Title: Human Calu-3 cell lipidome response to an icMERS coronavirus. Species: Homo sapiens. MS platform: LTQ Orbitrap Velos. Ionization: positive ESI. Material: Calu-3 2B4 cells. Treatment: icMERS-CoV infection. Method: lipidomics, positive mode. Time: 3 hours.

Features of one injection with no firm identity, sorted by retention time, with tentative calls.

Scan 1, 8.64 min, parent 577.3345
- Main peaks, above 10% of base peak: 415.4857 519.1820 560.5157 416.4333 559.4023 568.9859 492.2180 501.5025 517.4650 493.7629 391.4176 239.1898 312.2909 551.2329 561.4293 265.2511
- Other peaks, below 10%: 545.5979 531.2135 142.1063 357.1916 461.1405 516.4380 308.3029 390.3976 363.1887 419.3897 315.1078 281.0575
Tentative composition C30H50NaO9+. This scan alone may not settle the call. Much of the strong signal is not assigned to this ion.

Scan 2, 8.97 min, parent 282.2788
- Main peaks, above 10% of base peak: 282.2791 [C18H36NO+ precursor] 247.2421 [C18H31+ (H2O + NH3 lost)] 265.2525 [C18H33O+ (NH3 lost)] 97.1010 [C7H13+] 135.1169 [C10H15+]
- Other peaks, below 10%: 114.0912 [C6H12NO+] 149.1324 [C11H17+] 111.1167 [C8H15+] 121.1011 [C9H13+] 95.0853 [C7H11+] 109.1010 [C8H13+] 128.1070 [C7H14NO+] 163.1482 142.1227 [C8H16NO+] 100.0754 [C5H10NO+] 177.1639 139.1117 [C9H15O+] 123.1168 [C9H15+] 125.0960 [C8H13O+] 265.2159 170.1539 [C10H20NO+] 156.1384 [C9H18NO+] 111.0804 [C7H11O+] 191.1794 198.1851 [C12H24NO+ (C6H12 lost)] 153.1275 [C10H17O+] 137.1325 [C10H17+] 226.2168 [C14H28NO+ (C4H8 lost)]
A weak lead: FA 18:1 amide, C18H35NO, [M+H]+. Confidence 0.61.

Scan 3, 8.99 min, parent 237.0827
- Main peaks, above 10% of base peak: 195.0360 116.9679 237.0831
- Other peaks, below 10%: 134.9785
Likely calcium adduct ion: CaC8H21O3S+. Confidence 0.93.

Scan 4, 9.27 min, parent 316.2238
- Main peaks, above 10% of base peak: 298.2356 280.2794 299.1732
Ion formula C18H31NNaO2+; adduct and structure open. Another ion of the same compound would help confirm this. Much of the strong signal is not assigned to this ion.

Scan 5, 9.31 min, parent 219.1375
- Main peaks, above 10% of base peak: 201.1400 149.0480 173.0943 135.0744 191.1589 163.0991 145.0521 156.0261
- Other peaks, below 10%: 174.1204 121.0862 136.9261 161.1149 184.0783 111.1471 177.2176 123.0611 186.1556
Ion formula C14H19O2+; adduct and structure open. This scan alone may not settle the call. Much of the strong signal is not assigned to this ion.

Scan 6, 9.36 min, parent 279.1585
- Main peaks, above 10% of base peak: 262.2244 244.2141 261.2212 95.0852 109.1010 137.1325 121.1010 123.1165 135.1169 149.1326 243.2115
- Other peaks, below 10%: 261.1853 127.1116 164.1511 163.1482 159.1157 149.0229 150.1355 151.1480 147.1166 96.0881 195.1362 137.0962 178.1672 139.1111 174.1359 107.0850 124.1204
C16H23O4+; most likely C16H22O4 as [M+H]+. No structure assigned.

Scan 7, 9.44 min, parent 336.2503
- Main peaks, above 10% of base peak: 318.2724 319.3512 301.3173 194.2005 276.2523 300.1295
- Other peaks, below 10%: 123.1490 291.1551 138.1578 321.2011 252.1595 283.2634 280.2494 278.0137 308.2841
Tentative composition C18H35NNaO3+. Much of the strong signal is not assigned to this ion.

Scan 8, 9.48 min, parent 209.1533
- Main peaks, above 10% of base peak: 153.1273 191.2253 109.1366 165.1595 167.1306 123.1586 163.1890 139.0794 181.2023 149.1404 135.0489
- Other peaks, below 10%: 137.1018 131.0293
Tentative composition C13H21O2+. Much of the strong signal is not assigned to this ion.

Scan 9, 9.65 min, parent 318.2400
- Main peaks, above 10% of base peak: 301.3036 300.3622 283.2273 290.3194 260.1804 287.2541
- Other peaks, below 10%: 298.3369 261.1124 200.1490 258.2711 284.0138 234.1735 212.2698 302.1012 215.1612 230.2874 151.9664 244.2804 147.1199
Ion formula C18H33NNaO2+; adduct and structure open. Another ion of the same compound would help confirm this. Much of the strong signal is not assigned to this ion.

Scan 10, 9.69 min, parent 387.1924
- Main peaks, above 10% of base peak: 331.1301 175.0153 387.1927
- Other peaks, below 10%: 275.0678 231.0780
Mass differences fit C4H8 to 331.1301. Ranked ion formulas (unconfirmed): C19H32O6P+ (100% of fragment height); C24H28NaO3+ (100% of fragment height). Assuming C19H32O6P+: peaks explained: 331.1301 C15H24O6P+, 275.0678 C11H16O6P+, 231.0780 C10H16O4P+, 175.0153 C6H8O4P+. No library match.

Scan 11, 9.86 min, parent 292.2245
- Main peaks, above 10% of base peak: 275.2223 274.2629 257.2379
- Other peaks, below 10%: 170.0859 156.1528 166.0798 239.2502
Tentative composition C16H31NNaO2+. Another ion of the same compound would help confirm this. Confidence 0.88.

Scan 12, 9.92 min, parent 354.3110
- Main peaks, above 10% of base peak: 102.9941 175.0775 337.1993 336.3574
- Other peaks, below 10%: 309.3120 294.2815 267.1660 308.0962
Reads as siloxane background ion. This scan alone may not settle the call. Confidence 0.93.

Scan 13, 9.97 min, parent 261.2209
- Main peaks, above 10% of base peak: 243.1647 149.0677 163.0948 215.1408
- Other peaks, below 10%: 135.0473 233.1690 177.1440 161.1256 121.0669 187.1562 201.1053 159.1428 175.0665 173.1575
Ion formula C18H29O+; adduct and structure open. This scan alone may not settle the call. Much of the strong signal is not assigned to this ion.

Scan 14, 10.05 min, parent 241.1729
- Main peaks, above 10% of base peak: 100.1242 223.2223 169.1695 [C10H21N2+ (C3H4S lost)] 173.1225 168.0195 195.1902 213.1782
- Other peaks, below 10%: 179.1730 125.1085 163.1957 127.1055 137.1162 224.1854 197.1911 153.2003 123.0936 121.0786 [C4H13N2S+] 111.0062 101.0549 113.1520 157.0123
[M+H]+ of C13H24N2S, probably N,N'-Dicyclohexylthiourea, S=C(NC1CCCCC1)NC1CCCCC1. Likely class: Thioureas. This scan alone may not settle the call. Confidence 0.81.
Possible structures for C13H24N2S [M+H]+ (probability): N,N'-Dicyclohexylthiourea, S=C(NC1CCCCC1)NC1CCCCC1 (81%); none of these (19%)

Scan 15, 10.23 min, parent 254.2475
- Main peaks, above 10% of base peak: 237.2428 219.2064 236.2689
Tentative composition C16H32NO+. This scan alone may not settle the call.
